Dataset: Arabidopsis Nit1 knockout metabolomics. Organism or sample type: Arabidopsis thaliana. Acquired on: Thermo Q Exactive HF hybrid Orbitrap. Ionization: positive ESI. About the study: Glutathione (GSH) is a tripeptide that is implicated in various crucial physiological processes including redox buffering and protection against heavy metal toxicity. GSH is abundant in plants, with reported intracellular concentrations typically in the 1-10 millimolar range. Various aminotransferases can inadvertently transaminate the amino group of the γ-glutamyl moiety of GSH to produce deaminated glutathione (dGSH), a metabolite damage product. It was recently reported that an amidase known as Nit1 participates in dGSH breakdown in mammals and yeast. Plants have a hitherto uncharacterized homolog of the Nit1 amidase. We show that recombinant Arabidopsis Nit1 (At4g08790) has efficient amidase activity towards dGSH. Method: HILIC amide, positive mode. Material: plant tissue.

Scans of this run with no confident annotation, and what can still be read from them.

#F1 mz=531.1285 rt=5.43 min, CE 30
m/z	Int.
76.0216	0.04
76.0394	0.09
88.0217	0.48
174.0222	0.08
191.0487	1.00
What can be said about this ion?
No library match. Formula candidates: C21H27N2O12S+ 0.17. Low-mass fragments fit 76.0394 C2H6NO2+.

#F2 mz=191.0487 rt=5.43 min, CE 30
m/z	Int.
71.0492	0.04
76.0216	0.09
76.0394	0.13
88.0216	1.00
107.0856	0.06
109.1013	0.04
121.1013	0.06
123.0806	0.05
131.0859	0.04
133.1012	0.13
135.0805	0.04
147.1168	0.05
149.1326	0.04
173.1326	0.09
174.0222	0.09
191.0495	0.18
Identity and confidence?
C6H11N2O3S+; most likely C6H10N2O3S as [M+H]+. No structure assigned. The call may need more than this one scan. Confidence 0.70.
Structure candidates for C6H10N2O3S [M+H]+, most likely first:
  2-[[(4R)-1,3-thiazolidine-4-carbonyl]amino]acetic acid, O=C(O)CNC(=O)C1CSCN1 (in silico), p=13%
  something else, p=87%

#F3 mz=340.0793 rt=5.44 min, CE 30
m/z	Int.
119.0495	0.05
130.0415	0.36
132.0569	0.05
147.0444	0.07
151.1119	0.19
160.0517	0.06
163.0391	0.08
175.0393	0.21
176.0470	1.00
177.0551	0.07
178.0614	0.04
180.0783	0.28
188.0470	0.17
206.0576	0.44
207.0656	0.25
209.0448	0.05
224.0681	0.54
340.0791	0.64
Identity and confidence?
Best ion formula, uncertain: C13H19KNO7+. Another ion of the same compound would help confirm this. Confidence 0.81.

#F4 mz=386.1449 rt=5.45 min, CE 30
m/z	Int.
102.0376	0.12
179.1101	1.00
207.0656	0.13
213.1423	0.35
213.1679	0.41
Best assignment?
Composition C17H24NO9+; not identified further. This scan alone may not settle the call. Much of the strong signal is not assigned to this ion.

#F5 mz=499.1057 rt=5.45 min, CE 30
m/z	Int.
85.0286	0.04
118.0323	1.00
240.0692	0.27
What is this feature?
Assigned ions: 240.0692 C11H14NO3S+, 118.0323 C4H8NOS+, 85.0286 C4H5O2+. Best ion formula, uncertain: C17H27N2O11S2+. Confidence 0.88.

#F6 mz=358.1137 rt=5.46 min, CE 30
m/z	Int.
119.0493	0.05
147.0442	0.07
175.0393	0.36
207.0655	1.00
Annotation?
Main product ions: 207.0655 C11H11O4+, 175.0393 C10H7O3+, 147.0442 C9H7O2+. Tentatively Sinapoyl malate, COc1cc(C=CC(=O)OC(CC(=O)O)C(=O)O)cc(OC)c1O (C15H16O9, [M+NH4]+). Likely class: Cinnamic acids and derivatives. Confidence 0.55.
Structure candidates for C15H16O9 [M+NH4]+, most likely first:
  Sinapoyl malate, COc1cc(C=CC(=O)OC(CC(=O)O)C(=O)O)cc(OC)c1O, p=55%
  something else, p=45%

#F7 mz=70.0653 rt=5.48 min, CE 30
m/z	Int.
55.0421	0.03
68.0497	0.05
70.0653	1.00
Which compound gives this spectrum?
Composition C4H8N+; not identified further.

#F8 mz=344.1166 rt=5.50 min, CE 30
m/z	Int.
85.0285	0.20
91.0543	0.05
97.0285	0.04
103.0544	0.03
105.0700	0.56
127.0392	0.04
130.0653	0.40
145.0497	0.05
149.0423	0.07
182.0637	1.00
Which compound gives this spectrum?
Fragment formulas: 182.0637 C9H12NOS+, 130.0653 C9H8N+, 105.0700 C8H9+. [M+H]+ of C15H21NO6S, probably Desulfogluconasturtiin, OCC1OC(SC(CCc2ccccc2)=NO)C(O)C(O)C1O. Likely class: Organooxygen compounds. Confidence 0.74.
Structure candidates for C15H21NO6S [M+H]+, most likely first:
  Desulfogluconasturtiin, OCC1OC(SC(CCc2ccccc2)=NO)C(O)C(O)C1O, p=74%
  something else, p=26%

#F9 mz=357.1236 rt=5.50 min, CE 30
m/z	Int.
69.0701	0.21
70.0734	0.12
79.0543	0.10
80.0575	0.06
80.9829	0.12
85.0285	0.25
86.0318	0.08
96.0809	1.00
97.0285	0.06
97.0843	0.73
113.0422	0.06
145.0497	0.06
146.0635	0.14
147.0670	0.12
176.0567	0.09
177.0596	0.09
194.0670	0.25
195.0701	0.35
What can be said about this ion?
Tentatively 5-Methylthiopentyldesulfoglucosinolate, CSCCCCCC(=NO)SC1OC(CO)C(O)C(O)C1O (C13H25NO6S2, [M+H]+). Likely class: Organooxygen compounds. The selected precursor is its M+1 isotope peak. Confidence 0.65.

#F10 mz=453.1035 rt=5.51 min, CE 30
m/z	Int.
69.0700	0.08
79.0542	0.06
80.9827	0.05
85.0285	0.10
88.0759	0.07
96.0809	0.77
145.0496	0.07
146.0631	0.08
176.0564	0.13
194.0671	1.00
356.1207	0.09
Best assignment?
Assigned ions: 96.0809 C6H10N+, 85.0285 C4H5O2+. Tentatively 5-Methylthio-n-pentyl glucosinolate, CSCCCCCC(=NOS(=O)(=O)O)SC1OC(CO)C(O)C(O)C1O (C13H25NO9S3, [M+NH4]+). Likely class: Organooxygen compounds. Confidence 0.66.
Structure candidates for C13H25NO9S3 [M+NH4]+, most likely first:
  5-Methylthio-n-pentyl glucosinolate, CSCCCCCC(=NOS(=O)(=O)O)SC1OC(CO)C(O)C(O)C1O, p=66%
  something else, p=34%

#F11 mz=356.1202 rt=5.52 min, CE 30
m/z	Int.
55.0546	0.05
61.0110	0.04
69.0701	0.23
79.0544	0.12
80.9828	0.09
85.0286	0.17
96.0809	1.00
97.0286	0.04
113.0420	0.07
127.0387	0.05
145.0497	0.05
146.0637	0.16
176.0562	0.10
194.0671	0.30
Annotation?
Fragments: 146.0637 C6H12NOS+, 96.0809 C6H10N+, 85.0286 C4H5O2+, 69.0701 C5H9+. [M+H]+ of C13H25NO6S2, probably 5-Methylthiopentyldesulfoglucosinolate, CSCCCCCC(=NO)SC1OC(CO)C(O)C(O)C1O. Likely class: Organooxygen compounds. Confidence 0.70.
Structure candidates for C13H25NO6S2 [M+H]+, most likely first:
  5-Methylthiopentyldesulfoglucosinolate, CSCCCCCC(=NO)SC1OC(CO)C(O)C(O)C1O, p=70%
  C[S+]([O-])CCCCCC(=N)SC1OC(CO)C(O)C(O)C1O, p=4%
  something else, p=26%

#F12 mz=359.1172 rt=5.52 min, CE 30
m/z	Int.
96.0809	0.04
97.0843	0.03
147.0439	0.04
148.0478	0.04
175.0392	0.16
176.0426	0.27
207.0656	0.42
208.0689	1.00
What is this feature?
Composition C15H20NO9+; not identified further. The selected precursor is its M+1 isotope peak.

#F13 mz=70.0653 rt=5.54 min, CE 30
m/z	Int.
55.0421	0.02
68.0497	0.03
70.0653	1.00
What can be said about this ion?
Composition C4H8N+; not identified further.

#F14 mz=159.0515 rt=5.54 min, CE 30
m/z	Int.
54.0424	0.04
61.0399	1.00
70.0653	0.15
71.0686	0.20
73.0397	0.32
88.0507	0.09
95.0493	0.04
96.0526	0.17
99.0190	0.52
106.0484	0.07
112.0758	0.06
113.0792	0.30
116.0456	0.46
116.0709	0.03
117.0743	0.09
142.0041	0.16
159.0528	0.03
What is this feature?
Main product ions: 116.0456 C3H6N3O2+, 99.0190 C3H3N2O2+. [M+H]+ of C4H6N4O3; a weak lead is Allantoin, NC(=O)NC1N=C(O)N=C1O or something close to it. Confidence 0.52.
Structure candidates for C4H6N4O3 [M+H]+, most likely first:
  Allantoin, NC(=O)NC1N=C(O)N=C1O, p=50%
  (5-hydroxy-2-oxo-1H-imidazol-3-yl)urea, NC(=O)Nn1cc(O)[nH]c1=O, p=3%
  something else, p=47%

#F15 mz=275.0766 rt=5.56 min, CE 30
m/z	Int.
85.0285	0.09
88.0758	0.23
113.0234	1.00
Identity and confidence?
Fragment formulas: 113.0234 C5H5O3+, 85.0285 C4H5O2+. [M+H]+ of C11H14O8; a weak lead is Erigeroside, O=c1ccocc1OC1OC(CO)C(O)C(O)C1O or something close to it. Likely class: Organooxygen compounds. Confidence 0.54.
Structure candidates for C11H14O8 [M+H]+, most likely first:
  Erigeroside, O=c1ccocc1OC1OC(CO)C(O)C(O)C1O, p=54%
  something else, p=46%

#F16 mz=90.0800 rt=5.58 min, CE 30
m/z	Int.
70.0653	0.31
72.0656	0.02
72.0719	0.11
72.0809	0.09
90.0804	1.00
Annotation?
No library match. No formula scored well.

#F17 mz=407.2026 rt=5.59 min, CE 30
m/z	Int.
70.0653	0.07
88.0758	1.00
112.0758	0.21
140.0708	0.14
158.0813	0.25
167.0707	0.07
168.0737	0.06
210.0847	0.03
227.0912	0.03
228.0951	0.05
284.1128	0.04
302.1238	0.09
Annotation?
Best ion formula, uncertain: C17H31N2O9+. Another ion of the same compound would help confirm this. Confidence 0.84.

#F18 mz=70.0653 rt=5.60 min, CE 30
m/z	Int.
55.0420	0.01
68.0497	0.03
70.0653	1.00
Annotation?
Composition C4H8N+; not identified further.

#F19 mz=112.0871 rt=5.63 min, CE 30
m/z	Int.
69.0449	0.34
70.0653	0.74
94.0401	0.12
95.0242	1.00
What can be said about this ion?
Fragment formulas: 70.0653 C4H8N+, 69.0449 C3H5N2+. C5H10N3+; most likely C5H9N3 as [M+H]+. No structure assigned. The spectrum may be mixed.

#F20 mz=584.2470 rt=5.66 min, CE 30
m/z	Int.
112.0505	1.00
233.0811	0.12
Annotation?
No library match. Formula candidates: C27H34N7O8+ 0.38. Low-mass fragments fit 112.0505 C4H6N3O+.

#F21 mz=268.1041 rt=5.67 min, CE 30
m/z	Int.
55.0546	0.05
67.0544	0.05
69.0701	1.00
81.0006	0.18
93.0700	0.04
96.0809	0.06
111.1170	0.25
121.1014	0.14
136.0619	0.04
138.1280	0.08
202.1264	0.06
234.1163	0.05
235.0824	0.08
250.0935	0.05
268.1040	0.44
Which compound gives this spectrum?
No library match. Formula candidates: C10H22NO3S2+ 0.21. Low-mass fragments fit 121.1014 C9H13+, 96.0809 C6H10N+, 69.0701 C5H9+, 55.0546 C4H7+.

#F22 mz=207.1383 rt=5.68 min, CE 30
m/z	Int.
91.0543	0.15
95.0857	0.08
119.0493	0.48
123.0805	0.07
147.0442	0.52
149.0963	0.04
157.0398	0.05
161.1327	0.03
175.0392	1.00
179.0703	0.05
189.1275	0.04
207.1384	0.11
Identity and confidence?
Main product ions: 149.0963 C10H13O+, 123.0805 C8H11O+, 119.0493 C8H7O+, 95.0857 C7H11+, 91.0543 C7H7+. Composition C13H19O2+; not identified further. Much of the strong signal is not assigned to this ion. The spectrum may be mixed.

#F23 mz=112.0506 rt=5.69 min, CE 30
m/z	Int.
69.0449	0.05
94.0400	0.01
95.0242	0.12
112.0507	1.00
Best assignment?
Main product ions: 95.0242 C4H3N2O+, 94.0400 C4H4N3+, 69.0449 C3H5N2+. [M+H]+ of C4H5N3O, probably Cytosine, N=c1ccnc(O)[nH]1. Likely class: Diazines. Confidence 0.90.
Structure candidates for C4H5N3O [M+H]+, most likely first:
  Cytosine, N=c1ccnc(O)[nH]1, p=90%
  something else, p=10%

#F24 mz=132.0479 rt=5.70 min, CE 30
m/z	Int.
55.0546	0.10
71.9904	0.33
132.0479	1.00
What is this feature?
Main product ions: 71.9904 C2H2NS+, 55.0546 C4H7+. C5H10NOS+; most likely C5H9NOS as [M+H]+. No structure assigned. Likely class: Isothiocyanates. Confidence 0.85.
Structure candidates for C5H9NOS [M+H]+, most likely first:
  4-isothiocyanatobutan-1-ol, OCCCCN=C=S, p=15%
  4-isothiocyanatobutan-2-ol, CC(O)CCN=C=S (in silico), p=4%
  something else, p=81%

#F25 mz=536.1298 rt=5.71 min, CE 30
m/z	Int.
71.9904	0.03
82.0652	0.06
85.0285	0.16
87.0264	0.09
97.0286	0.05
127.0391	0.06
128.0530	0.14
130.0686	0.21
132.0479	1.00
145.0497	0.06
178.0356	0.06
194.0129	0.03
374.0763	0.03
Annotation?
Assigned ions: 132.0479 C5H10NOS+, 130.0686 C6H12NS+. C18H34NO11S3+; most likely C18H33NO11S3 as [M+H]+. No structure assigned. Likely class: Organooxygen compounds. Confidence 0.73.
